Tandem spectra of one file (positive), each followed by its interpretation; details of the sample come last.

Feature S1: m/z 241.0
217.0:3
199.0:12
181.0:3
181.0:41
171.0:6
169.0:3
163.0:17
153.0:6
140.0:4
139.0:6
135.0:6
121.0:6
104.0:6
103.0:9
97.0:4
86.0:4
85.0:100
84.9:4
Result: Reads as inorganic or metal-containing ion. Elutes at 116 s.

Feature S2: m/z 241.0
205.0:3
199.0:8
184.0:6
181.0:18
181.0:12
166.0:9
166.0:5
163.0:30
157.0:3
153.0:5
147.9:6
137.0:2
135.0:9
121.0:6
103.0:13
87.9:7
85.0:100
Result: Reads as inorganic or metal-containing ion. This scan alone may not settle the call. Elutes at 100 s.

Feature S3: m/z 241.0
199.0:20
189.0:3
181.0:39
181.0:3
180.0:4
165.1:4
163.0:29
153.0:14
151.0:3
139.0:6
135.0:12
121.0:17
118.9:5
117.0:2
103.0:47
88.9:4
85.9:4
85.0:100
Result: Reads as inorganic or metal-containing ion. Elutes at 83 s.

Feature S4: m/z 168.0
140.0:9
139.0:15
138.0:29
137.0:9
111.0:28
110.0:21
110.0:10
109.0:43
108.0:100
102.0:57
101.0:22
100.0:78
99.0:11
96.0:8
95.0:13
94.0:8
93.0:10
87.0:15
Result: Probably not a sample metabolite as such: magnesium adduct ion, MgC5H8N2OS+. Elutes at 103 s.

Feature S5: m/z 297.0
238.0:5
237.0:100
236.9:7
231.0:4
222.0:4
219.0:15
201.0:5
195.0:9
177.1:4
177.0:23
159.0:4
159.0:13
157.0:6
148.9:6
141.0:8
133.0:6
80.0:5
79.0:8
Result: Reads as inorganic or metal-containing ion. Elutes at 112 s.

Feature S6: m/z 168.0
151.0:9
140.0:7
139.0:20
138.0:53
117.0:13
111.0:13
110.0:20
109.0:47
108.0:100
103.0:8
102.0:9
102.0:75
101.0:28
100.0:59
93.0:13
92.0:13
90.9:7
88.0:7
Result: Probably not a sample metabolite as such: magnesium adduct ion, MgC5H8N2OS+. Elutes at 102 s.

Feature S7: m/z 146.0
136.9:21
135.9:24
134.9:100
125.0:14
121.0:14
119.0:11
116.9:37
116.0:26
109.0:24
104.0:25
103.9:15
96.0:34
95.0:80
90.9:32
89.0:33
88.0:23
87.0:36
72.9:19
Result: Reads as inorganic or metal-containing ion. This scan alone may not settle the call. Elutes at 91 s.

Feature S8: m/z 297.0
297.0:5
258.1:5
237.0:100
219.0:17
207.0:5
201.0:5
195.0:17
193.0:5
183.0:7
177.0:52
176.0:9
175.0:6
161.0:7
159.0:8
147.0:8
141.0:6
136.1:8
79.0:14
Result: Reads as inorganic or metal-containing ion. Elutes at 110 s.

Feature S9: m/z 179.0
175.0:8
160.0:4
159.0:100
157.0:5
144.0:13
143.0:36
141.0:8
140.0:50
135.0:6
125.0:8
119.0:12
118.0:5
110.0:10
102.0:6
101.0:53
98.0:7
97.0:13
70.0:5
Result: Ion formula probably C4H12NaO2S2+. This scan alone may not settle the call. Elutes at 84 s.

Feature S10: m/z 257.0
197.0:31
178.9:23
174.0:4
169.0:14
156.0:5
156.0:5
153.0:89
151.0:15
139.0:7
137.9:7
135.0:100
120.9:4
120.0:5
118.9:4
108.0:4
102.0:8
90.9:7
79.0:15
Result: Reads as inorganic or metal-containing ion. Elutes at 114 s.

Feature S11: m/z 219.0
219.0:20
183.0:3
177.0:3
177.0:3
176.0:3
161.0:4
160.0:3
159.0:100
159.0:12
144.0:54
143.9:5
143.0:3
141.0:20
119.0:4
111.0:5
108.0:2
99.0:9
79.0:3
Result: Reads as inorganic or metal-containing ion. This scan alone may not settle the call. Elutes at 86 s.

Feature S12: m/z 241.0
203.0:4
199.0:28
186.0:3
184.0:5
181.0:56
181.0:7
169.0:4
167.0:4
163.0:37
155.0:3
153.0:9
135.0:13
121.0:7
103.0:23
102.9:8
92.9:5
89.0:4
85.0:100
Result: Reads as inorganic or metal-containing ion. Elutes at 98 s.

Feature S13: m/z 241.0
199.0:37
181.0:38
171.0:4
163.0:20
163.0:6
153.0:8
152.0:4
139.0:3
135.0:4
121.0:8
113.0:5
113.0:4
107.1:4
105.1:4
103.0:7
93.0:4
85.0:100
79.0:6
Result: Reads as inorganic or metal-containing ion. Elutes at 113 s.

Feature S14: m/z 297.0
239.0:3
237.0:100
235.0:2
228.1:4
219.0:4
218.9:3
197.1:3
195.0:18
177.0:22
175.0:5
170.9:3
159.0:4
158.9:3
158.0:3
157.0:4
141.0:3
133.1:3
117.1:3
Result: Reads as inorganic or metal-containing ion. Elutes at 115 s.

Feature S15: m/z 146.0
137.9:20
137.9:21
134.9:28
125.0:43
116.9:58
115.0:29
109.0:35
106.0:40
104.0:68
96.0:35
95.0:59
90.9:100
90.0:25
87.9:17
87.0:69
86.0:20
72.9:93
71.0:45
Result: Reads as inorganic or metal-containing ion. This scan alone may not settle the call. Elutes at 122 s.

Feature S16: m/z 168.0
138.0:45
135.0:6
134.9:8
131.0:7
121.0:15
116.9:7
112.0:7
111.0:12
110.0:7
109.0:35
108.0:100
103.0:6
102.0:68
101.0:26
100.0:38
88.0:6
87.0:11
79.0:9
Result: Probably not a sample metabolite as such: magnesium adduct ion, MgC5H8N2OS+. Elutes at 105 s.

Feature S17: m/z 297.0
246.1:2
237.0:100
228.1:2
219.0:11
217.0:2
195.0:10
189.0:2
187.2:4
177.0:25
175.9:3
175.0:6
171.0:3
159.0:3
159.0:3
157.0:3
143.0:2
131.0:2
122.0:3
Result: Reads as inorganic or metal-containing ion. Elutes at 103 s.

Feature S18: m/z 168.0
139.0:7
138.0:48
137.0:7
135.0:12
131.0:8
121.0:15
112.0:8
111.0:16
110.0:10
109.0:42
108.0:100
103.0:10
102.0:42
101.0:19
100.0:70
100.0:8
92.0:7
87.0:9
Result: Probably not a sample metabolite as such: magnesium adduct ion, MgC5H8N2OS+. Elutes at 118 s.

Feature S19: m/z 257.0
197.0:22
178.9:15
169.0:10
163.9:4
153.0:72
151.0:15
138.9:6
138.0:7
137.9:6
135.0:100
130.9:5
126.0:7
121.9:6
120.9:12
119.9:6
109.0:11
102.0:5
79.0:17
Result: Reads as inorganic or metal-containing ion. Elutes at 113 s.

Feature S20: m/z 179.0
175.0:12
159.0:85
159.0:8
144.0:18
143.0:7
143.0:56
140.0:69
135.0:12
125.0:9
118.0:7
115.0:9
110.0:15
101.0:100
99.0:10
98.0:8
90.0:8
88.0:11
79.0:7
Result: Ion formula probably C4H12NaO2S2+. This scan alone may not settle the call. Elutes at 83 s.

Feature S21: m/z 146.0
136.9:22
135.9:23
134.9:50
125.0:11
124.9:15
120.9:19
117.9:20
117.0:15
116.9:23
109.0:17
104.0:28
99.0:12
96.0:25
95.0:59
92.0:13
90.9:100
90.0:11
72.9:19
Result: Reads as inorganic or metal-containing ion. This scan alone may not settle the call. Elutes at 121 s.

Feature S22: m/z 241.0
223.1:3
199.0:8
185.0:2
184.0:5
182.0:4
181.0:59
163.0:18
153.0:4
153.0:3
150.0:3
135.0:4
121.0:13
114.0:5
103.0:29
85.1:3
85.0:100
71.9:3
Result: Reads as inorganic or metal-containing ion. Elutes at 115 s.

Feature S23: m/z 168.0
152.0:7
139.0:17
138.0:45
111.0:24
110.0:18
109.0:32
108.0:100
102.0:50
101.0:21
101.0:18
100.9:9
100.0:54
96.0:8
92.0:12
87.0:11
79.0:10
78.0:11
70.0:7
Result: Probably not a sample metabolite as such: magnesium adduct ion, MgC5H8N2OS+. Elutes at 88 s.

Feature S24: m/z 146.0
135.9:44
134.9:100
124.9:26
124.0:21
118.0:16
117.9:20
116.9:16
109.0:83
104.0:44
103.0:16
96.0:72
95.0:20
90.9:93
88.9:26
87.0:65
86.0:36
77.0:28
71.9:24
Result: Reads as inorganic or metal-containing ion. This scan alone may not settle the call. Elutes at 107 s.

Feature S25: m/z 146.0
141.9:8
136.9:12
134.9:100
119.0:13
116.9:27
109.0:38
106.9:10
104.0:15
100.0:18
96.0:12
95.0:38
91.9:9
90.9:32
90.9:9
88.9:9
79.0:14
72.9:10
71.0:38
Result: Reads as inorganic or metal-containing ion. This scan alone may not settle the call. Elutes at 106 s.

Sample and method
Instrument: Maxis II HD Bruker q-TOF
Run type: standard
Project: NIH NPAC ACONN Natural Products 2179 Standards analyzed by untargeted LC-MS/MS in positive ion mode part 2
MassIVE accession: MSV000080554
